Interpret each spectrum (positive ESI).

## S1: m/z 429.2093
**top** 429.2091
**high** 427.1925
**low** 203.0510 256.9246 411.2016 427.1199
Candidate ion formulas, none certain: C19H34NaO9+ (score 0.69, explains 58%); C25H33O4S+ (score 0.20, explains 58%). The first would be C19H34O9 as [M+Na]+. Observed at 1.0 min.

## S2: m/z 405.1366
**top** 405.1371 [C15H26NaO11+ (precursor)]
**high** 343.1359 [C14H24NaO8+]
**mid** 188.0704 261.0937 [C9H18NaO7+] 345.1154 [C13H22NaO9+] 387.1252 [C15H24NaO10+]
**low** 123.0812 187.1132 303.1106 346.1171
Ion C15H26NaO11+, likely [M+Na]+ of C15H26O11; structure open. This ion alone may not settle the call. Confidence 0.85. Observed at 1.0 min.

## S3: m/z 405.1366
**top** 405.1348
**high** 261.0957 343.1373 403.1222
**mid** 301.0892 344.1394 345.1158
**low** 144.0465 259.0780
Mass differences fit C2H4O2 to 345.1158, C6H10O4 to 259.0780. Observed at 1.0 min.

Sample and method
Source given for the study: Homo sapiens
MS platform: maXis
Extract: ethanol
Method: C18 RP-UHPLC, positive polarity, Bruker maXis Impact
Material: celery
Project: CIAO C18-LC-MS/MS Positive Polarity
Repository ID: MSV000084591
